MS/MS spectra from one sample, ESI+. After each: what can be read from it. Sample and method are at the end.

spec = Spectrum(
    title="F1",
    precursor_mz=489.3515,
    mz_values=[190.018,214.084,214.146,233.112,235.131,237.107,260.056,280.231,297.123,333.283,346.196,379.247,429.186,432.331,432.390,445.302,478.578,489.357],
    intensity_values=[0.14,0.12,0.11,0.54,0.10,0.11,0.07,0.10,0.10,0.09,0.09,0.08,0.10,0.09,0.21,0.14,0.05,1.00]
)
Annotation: Ion formula probably C28H50NaO5+. A better scan would help confirm this. Some main peaks are unassigned, so the spectrum may be mixed. RT = 8.2 min

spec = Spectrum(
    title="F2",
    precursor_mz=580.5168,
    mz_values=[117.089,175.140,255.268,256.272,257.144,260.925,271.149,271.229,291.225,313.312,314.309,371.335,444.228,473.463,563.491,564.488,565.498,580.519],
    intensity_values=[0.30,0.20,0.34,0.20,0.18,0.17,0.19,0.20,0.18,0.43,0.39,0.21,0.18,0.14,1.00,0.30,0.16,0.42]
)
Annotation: The ion is C32H70NO7+. A better scan would help confirm this. RT = 8.7 min

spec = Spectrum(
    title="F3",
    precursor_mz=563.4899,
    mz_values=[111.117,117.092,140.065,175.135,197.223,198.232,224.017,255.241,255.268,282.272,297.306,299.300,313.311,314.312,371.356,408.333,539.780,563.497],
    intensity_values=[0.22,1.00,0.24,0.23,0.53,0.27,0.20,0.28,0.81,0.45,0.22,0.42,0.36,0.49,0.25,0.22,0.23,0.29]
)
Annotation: Ion formula probably C32H67O7+. A better scan would help confirm this. Some main peaks are unassigned, so the spectrum may be mixed. RT = 8.7 min

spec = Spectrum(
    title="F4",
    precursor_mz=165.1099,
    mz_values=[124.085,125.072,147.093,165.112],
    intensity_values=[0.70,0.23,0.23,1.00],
    assignment=["C4H11N3Na+","","","precursor"]
)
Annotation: Ion formula probably C6H14N4Na+. A better scan would help confirm this. RT = 9.2 min

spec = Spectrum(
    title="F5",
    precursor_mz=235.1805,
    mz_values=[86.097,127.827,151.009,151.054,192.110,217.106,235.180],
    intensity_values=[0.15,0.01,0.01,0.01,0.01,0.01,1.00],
    assignment=["C5H12N+","","","","","","precursor"]
)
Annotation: Likely formula C14H22N2O ([M+H]+, ion C14H23N2O+). Likely class: Benzene and substituted derivatives. RT = 8.4 min

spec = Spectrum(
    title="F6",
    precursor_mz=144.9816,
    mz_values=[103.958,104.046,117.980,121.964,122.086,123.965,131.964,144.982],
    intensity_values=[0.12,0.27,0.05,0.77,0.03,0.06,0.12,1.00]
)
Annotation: Ion formula probably C2H7ClO3P+. A better scan would help confirm this. Some main peaks are unassigned, so the spectrum may be mixed. RT = 9.9 min

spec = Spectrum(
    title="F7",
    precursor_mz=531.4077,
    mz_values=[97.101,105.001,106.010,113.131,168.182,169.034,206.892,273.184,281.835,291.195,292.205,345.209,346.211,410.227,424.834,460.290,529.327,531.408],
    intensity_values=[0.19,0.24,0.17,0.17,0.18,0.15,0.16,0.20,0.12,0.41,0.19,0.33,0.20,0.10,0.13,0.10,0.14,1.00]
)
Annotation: Likely formula C30H58O5S ([M+H]+, ion C30H59O5S+). RT = 8.9 min

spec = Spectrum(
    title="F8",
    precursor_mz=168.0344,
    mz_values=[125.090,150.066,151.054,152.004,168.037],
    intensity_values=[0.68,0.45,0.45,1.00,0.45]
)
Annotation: Ion formula probably C5H6N5S+. A better scan would help confirm this. RT = 8.8 min

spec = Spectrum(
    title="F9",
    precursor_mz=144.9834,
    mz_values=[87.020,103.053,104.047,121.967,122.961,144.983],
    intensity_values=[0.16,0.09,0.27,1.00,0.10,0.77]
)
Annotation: The ion is C5H2N2NaS+. Some main peaks are unassigned, so the spectrum may be mixed. RT = 9.5 min

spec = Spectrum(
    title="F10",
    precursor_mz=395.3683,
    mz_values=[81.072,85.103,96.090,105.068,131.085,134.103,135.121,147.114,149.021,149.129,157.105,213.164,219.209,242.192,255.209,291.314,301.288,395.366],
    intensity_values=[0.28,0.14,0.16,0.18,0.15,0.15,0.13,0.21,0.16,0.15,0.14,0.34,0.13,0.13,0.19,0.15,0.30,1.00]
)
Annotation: Ion formula probably C29H47+. A better scan would help confirm this. Some main peaks are unassigned, so the spectrum may be mixed. RT = 8.3 min

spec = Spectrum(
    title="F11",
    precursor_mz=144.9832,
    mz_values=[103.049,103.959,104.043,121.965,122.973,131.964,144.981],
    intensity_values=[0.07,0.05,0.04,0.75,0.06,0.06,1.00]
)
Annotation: Likely chromium adduct ion: CrC2H7NO3+. RT = 9.4 min

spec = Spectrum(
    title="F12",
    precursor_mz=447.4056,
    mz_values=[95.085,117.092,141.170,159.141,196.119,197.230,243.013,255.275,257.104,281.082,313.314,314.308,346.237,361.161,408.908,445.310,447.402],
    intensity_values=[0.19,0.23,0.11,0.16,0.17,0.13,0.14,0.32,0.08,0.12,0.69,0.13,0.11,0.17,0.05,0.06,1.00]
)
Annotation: Ion formula probably C26H55O5+. A better scan would help confirm this. Some main peaks are unassigned, so the spectrum may be mixed. RT = 8.3 min

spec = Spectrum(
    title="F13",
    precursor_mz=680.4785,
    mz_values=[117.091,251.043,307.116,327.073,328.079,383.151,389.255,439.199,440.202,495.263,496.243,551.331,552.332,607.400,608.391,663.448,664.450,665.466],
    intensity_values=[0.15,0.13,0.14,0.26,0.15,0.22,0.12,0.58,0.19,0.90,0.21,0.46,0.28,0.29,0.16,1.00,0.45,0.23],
    assignment=["","","","","","","","C26H32O4P+","","C30H40O4P+","","C34H48O4P+","C34H49O4P+•","","","C42H64O4P+","",""]
)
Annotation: Ion formula probably C42H67NO4P+. Likely class: Organic phosphoric acids and derivatives. RT = 9.8 min

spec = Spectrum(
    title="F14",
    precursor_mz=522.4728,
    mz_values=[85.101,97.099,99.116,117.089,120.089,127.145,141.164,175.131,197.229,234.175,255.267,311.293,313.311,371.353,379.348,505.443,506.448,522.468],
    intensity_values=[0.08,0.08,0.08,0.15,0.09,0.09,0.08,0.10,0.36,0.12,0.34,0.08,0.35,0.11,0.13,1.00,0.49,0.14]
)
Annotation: Ion formula probably C29H64NO6+. Another ion of the same compound would help confirm this. Some main peaks are unassigned, so the spectrum may be mixed. RT = 8.5 min

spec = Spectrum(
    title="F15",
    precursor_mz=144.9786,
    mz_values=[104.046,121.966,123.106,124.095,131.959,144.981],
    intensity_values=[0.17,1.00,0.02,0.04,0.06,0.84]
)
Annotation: Reads as inorganic or metal-containing ion. A better scan would help confirm this. RT = 9.3 min

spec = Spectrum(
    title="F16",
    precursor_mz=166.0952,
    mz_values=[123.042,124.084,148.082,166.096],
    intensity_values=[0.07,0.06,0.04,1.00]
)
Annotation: Ion formula probably C6H13N3NaO+. A better scan would help confirm this. RT = 8.2 min

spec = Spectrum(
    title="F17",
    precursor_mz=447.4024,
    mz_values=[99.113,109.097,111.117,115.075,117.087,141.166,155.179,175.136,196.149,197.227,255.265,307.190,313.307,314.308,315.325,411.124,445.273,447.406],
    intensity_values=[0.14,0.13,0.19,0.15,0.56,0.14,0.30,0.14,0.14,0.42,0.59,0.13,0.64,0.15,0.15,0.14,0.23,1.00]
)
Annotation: Ion formula probably C26H55O5+. A better scan would help confirm this. Some main peaks are unassigned, so the spectrum may be mixed. RT = 8.3 min

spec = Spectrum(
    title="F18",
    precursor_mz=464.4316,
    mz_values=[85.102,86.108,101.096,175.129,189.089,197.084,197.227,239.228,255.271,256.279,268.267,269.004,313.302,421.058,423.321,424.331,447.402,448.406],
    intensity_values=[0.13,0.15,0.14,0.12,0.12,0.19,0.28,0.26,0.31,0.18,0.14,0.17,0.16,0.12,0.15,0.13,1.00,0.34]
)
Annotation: Ion formula probably C26H58NO5+. A better scan would help confirm this. Some main peaks are unassigned, so the spectrum may be mixed. RT = 8.3 min

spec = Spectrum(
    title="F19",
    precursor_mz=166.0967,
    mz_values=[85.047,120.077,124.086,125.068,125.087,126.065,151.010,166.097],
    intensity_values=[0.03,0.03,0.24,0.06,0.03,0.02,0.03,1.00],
    assignment=["","","C6H10N3+","","","","","precursor"]
)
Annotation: Likely formula C8H11N3O ([M+H]+, ion C8H12N3O+). A better scan would help confirm this. RT = 8.8 min.
Structure candidates for C8H11N3O [M+H]+, most likely first: N-(2,5-dimethylpyrimidin-4-yl)acetamide, CC(=O)Nc1nc(C)ncc1C (in silico): 0.06; N-(2,6-dimethylpyrimidin-4-yl)acetamide, CC(=O)Nc1cc(C)nc(C)n1 (in silico): 0.05; N-(4,6-dimethylpyrimidin-2-yl)acetamide, CC(=O)Nc1nc(C)cc(C)n1: 0.05; not listed: 0.84

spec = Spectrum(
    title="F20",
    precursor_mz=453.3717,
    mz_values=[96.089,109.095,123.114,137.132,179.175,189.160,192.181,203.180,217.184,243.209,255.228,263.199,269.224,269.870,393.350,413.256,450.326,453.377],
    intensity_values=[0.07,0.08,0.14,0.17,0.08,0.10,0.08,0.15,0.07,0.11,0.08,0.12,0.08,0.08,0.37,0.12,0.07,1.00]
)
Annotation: Precursor loses C2H4O2 to 393.350. Ranked ion formulas (unconfirmed): C31H49O2+, score 0.25. RT = 8.8 min

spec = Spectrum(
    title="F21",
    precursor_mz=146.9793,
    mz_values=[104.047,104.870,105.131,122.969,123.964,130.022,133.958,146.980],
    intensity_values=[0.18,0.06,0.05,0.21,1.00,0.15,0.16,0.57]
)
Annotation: Reads as inorganic or metal-containing ion. RT = 9.3 min

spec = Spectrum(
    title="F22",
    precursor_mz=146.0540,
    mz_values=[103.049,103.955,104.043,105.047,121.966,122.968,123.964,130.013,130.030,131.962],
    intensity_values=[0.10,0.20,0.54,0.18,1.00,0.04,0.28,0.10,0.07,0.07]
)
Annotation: Precursor loses C2H2O to 104.043, HNCO to 103.049. RT = 9.2 min

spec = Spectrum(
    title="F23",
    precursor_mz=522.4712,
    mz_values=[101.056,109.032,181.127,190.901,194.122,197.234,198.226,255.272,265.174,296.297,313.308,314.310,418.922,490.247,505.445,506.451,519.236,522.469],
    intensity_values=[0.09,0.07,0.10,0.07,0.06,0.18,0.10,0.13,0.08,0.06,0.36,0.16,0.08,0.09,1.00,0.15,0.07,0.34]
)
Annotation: Ion formula probably C29H64NO6+. Another ion of the same compound would help confirm this. RT = 8.5 min

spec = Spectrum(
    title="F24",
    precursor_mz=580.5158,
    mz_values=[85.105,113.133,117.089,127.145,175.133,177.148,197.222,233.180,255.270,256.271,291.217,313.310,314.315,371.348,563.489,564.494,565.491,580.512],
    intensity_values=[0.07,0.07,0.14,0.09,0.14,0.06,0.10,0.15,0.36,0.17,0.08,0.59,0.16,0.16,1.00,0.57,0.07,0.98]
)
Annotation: Ion formula probably C32H70NO7+. Another ion of the same compound would help confirm this. RT = 8.7 min

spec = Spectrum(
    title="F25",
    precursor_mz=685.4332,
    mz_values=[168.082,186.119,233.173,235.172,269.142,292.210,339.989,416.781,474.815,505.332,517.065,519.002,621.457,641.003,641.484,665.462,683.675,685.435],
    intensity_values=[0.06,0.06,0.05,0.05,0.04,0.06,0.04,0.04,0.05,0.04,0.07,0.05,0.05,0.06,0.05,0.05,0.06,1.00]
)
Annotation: The ion is C42H63NaO4P+. Another ion of the same compound would help confirm this. RT = 9.8 min

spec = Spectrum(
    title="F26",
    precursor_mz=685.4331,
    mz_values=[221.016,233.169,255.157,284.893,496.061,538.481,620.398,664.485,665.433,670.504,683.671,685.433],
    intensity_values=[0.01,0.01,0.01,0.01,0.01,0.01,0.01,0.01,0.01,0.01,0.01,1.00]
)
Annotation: Ion formula probably C42H63NaO4P+. Another ion of the same compound would help confirm this. RT = 9.8 min

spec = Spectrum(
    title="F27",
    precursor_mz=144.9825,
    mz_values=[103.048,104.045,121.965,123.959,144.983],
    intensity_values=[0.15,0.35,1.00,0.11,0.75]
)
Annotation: The ion is C5H2N2NaS+. Some main peaks are unassigned, so the spectrum may be mixed. RT = 8.6 min

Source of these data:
Sample origin: Homo sapiens
Mass spectrometer: maXis
Study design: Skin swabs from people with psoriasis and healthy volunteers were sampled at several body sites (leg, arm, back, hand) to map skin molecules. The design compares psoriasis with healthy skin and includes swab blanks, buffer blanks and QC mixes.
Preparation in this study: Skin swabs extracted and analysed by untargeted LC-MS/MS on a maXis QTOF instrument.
Material: skin swab
Clinical group: psoriasis
Dataset: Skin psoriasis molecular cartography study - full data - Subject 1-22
Keywords: Skin, Psoriasis
